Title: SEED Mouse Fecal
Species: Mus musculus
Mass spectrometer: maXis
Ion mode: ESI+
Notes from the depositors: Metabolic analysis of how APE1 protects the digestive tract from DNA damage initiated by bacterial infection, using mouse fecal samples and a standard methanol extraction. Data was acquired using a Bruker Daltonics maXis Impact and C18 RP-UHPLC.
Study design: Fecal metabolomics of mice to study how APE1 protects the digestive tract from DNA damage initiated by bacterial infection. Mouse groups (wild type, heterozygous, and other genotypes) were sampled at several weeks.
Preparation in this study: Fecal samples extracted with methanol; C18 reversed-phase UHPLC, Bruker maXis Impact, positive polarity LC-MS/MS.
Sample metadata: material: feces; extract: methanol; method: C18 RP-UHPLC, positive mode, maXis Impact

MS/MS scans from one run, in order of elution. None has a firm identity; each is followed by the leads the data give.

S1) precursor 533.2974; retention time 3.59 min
strong (>30%): 273.1456 [C12H21N2O5+] 263.1395 [C14H19N2O3+] 245.1502 [C11H21N2O4+] 225.1604 [C12H21N2O2+] 132.0663 [C5H10NO3+] 120.0813 [C8H10N+] 116.0714 [C5H10NO2+]
medium (5-30%): 271.1669 [C13H23N2O4+] 264.1430 253.1554 [C13H21N2O3+] 246.1532 243.1706 [C12H23N2O3+] 226.1642 130.0867 [C6H12NO2+] 112.0762 [C6H10NO+] 86.0973 [C5H12N+] 86.0605 [C4H8NO+]
weak (<5%): 274.1496
C27H41N4O7+; most likely C27H40N4O7 as [M+H]+. No structure assigned.

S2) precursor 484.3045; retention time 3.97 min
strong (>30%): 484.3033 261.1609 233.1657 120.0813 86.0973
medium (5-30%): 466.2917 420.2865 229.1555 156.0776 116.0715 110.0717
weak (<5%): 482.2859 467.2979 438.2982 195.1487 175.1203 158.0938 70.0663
Fragments with one fitting formula: 120.0813 C8H10N+, 116.0715 C5H10NO2+, 110.0717 C5H8N3+, 86.0973 C5H12N+. Ranked ion formulas (unconfirmed): C24H42N3O7+, score 0.12.

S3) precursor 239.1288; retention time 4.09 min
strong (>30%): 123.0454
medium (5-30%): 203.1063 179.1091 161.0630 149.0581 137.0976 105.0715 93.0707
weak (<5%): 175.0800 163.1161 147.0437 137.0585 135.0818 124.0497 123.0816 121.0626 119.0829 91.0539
Neutral losses: C6H10O4 to 93.0707. Fragments with one fitting formula: 93.0707 C7H9+.

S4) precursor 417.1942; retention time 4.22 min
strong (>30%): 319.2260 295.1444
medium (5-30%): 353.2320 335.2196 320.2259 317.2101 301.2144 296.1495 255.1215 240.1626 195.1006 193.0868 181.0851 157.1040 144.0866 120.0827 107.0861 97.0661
Fragments with one fitting formula: 107.0861 C8H11+.

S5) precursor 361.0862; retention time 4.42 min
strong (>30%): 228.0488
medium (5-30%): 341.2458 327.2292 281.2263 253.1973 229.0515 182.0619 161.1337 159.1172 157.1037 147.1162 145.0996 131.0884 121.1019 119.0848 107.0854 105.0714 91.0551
Fragments with one fitting formula: 159.1172 C12H15+, 121.1019 C9H13+, 107.0854 C8H11+, 91.0551 C7H7+.

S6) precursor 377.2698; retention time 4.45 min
strong (>30%): 341.2486 [C23H33O2+ (2 H2O lost)] 281.2274 [C21H29+ (C2H8O4 lost)] 161.1342 159.1171 [C12H15+] 135.1168 [C10H15+]
medium (5-30%): 323.2397 [C23H31O+ (3 H2O lost)] 213.1665 185.1345 173.1332 [C13H17+] 171.1186 147.1161 145.1023 [C11H13+] 133.1028 121.1002 119.0861 [C9H11+] 107.0854 [C8H11+] 105.0698 [C8H9+] 95.0859 [C7H11+]
Tentatively Norcholic acid, CC(CC(=O)O)C1CCC2C3C(O)CC4CC(O)CCC4(C)C3CC(O)C12C (C23H38O5, [M+H-H2O]+).
Chance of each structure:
- Norcholic acid, CC(CC(=O)O)C1CCC2C3C(O)CC4CC(O)CCC4(C)C3CC(O)C12C as [M+H-H2O]+ (56%)
- Noravicholic acid, CC(CC(=O)O)C1C(O)CC2C3C(O)CC4CC(O)CCC4(C)C3CCC21C as [M+H-H2O]+ (6%)
- CC(CC(=O)O)C1CCC2C3C=CC4CC(O)CCC4(C)C3CC(O)C12C as [M+H]+ (5%)
- Norhyocholic acid, CC(CC(=O)O)C1CCC2C3C(O)C(O)C4CC(O)CCC4(C)C3CCC12C as [M+H-H2O]+ (3%)
- other (30%)

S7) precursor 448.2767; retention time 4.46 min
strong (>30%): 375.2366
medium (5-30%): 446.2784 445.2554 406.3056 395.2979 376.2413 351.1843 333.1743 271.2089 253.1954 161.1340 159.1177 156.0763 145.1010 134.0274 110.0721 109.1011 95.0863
Fragments with one fitting formula: 159.1177 C12H15+, 145.1010 C11H13+, 109.1011 C8H13+, 95.0863 C7H11+.

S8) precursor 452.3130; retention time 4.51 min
strong (>30%): 452.3127 [C24H42N3O5+ (precursor)] 156.0768 [C6H10N3O2+] 110.0714 [C5H8N3+]
medium (5-30%): 432.3079 414.2977 [C21H40N3O5+ (C3H2 lost)] 406.3027 283.2055 255.2137 220.1704 [C14H22NO+] 211.1470 177.0544 [C10H9O3+] 171.1152 163.0737 [C8H9N3O+•] 159.1171 [C12H15+] 149.0985 147.1192 121.0658 [C8H9O+] 107.0867 [C8H11+]
C24H42N3O5+; most likely C24H41N3O5 as [M+H]+. No structure assigned. This scan alone may not settle the call.

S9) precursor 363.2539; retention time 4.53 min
strong (>30%): 327.2311 299.2357 281.2275 [C21H29+ (CH6O4 lost)] 271.2072 [C19H27O+ (C3H8O3 lost)] 253.1960 [C19H25+ (C3H10O4 lost)] 251.1810 [C19H23+ (C3H12O4 lost)] 185.1320 173.1340 [C13H17+ (C9H18O4 lost)] 171.1170 [C13H15+ (C9H20O4 lost)] 161.1326 [C12H17+] 159.1179 [C12H15+] 147.1172 [C11H15+] 145.1017 [C11H13+] 143.0853 [C11H11+] 133.1014 [C10H13+] 121.1024 [C9H13+] 119.0857 [C9H11+] 105.0716
C22H35O4+; most likely C22H34O4 as [M+H]+. No structure assigned. Likely class: Steroids and steroid derivatives.
Chance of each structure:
- Dinorhyocholic acid, CC(C(=O)O)C1CCC2C3C(O)C(O)C4CC(O)CCC4(C)C3CCC12C as [M+H-H2O]+ (12%)
- CC1C(=O)OC2CC3C4CCC5CC(O)C(O)CC5(C)C4CCC3(C)C21 as [M+H]+ (9%)
- CC(C(=O)O)C1CCC2C3CCC4CC(O)CCC4(C)C3C(=O)CC12C as [M+H]+ (8%)
- Dinoravicholic acid, CC(C(=O)O)C1C(O)CC2C3C(O)CC4CC(O)CCC4(C)C3CCC21C as [M+H-H2O]+ (7%)
- other (64%)

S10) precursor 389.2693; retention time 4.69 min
strong (>30%): 371.2591 [C24H35O3+ (H2O lost)] 355.2628 213.1635 [C16H21+ (C8H16O4 lost)] 199.1489 [C15H19+ (C9H18O4 lost)] 159.1173 [C12H15+] 145.1017 [C11H13+]
medium (5-30%): 372.2645 353.2487 [C24H33O2+ (2 H2O lost)] 261.1516 254.2051 [C19H26+•] 227.1791 [C17H23+ (C7H14O4 lost)] 211.1486 [C16H19+ (C8H18O4 lost)] 173.1330 [C13H17+] 171.1182 [C13H15+] 161.1340 [C12H17+] 157.1012 [C12H13+] 147.1172 [C11H15+] 133.1021 [C10H13+]
Tentatively alpha-Phocaecholic acid, CC(CC(O)C(=O)O)C1CCC2C3C(O)CC4CC(O)CCC4(C)C3CC(O)C12C or a related isomer (C24H40O6, [M+H-2H2O]+). Likely class: Steroids and steroid derivatives.
Chance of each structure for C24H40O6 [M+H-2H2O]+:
- alpha-Phocaecholic acid, CC(CC(O)C(=O)O)C1CCC2C3C(O)CC4CC(O)CCC4(C)C3CC(O)C12C (26%)
- other (74%)

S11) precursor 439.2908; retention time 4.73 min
strong (>30%): 231.1146 131.0704 [C6H11O3+]
medium (5-30%): 437.2191 371.2628 351.0846 255.1251 237.1546 193.0881 191.1072 [C12H15O2+] 189.1285 [C13H17O+] 177.0544 [C10H9O3+] 171.1169 [C13H15+] 137.0602 [C8H9O2+] 123.0816 [C8H11O+] 123.0427 121.1011 [C9H13+] 103.0766 [C5H11O2+] 97.0644 [C6H9O+]
C21H43O9+; most likely C21H42O9 as [M+H]+. No structure assigned. Likely class: Organooxygen compounds. This scan alone may not settle the call.
Chance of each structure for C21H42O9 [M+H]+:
- CC(O)COC(C)COC(C)COC(C)COC(C)COC(C)COC(C)C(=O)O (in silico) (12%)
- CC(O)COC(C)COC(C)COC(C)COC(C)COC(C)COCCC(=O)O (7%)
- other (81%)

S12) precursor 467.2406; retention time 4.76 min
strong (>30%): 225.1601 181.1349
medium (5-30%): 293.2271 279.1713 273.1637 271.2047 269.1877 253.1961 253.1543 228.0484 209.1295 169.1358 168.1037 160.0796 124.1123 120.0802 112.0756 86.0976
C23H36N3O5S+; most likely C23H35N3O5S as [M+H]+. No structure assigned. The selected precursor is its M+1 isotope peak.

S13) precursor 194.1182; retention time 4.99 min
strong (>30%): 152.1076 [C9H14NO+ (C2H2O lost)] 134.0968 [C9H12N+ (piece *c1ccc(CCCC)cn1)] 92.0500 [C6H6N+ (C5H10O2 lost)]
medium (5-30%): 153.1117 135.0992 135.0438 [C8H7O2+ (C3H9N lost)] 132.0810 [C9H10N+ (C2H6O2 lost)] 119.0711 118.0650 [C8H8N+ (C3H8O2 lost)] 117.0701 [C9H9+ (C2H7NO2 lost)] 115.0567 107.0504 [C7H7O+ (C4H9NO lost)] 105.0743 91.0553 [C7H7+ (C4H9NO2 lost)] 79.0563 65.0420
weak (<5%): 107.0833 106.0635
Likely fusaric acid methyl ester, CCCCc1ccc(C(=O)OC)nc1 (C11H15NO2, [M+H]+). Likely class: Pyridines and derivatives.
Chance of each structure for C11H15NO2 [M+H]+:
- fusaric acid methyl ester, CCCCc1ccc(C(=O)OC)nc1 (77%)
- other (23%)

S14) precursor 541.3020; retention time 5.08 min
strong (>30%): 279.1705 [C15H23N2O3+] 251.1760 [C14H23N2O2+] 138.0917 [C8H12NO+]
medium (5-30%): 541.3036 [C29H41N4O6+ (precursor)] 427.2428 426.2398 [C24H32N3O4+ (C5H9NO2 lost)] 280.1743 263.1395 [C14H19N2O3+] 252.1792 235.1442 [C13H19N2O2+] 207.1499 [C12H19N2O+] 140.1072 [C8H14NO+] 139.0953 122.0606 [C7H8NO+] 120.0816 [C8H10N+] 116.0714 [C5H10NO2+]
weak (<5%): 398.2438 [C23H32N3O3+ (C6H9NO3 lost)] 382.2127 [C22H28N3O3+ (C7H13NO3 lost)]
C29H41N4O6+; most likely C29H40N4O6 as [M+H]+. No structure assigned.

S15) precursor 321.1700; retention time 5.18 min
strong (>30%): 205.0864 [C12H13O3+ (C6H12O2 lost)] 167.0704 [C9H11O3+ (C9H14O2 lost)] 165.0552 [C9H9O3+ (C9H16O2 lost)]
medium (5-30%): 206.0891 201.0912 [C13H13O2+ (C5H12O3 lost)] 191.0726 175.1493 [C13H19+ (C5H6O5 lost)] 168.0763 166.0606 165.0889 151.0783 149.0965 [C10H13O+ (C8H12O4 lost)] 145.1048 137.0596 [C8H9O2+ (C10H16O3 lost)] 123.0793 109.1032 107.0857 [C8H11+] 91.0573
Ion formula probably C18H25O5+.
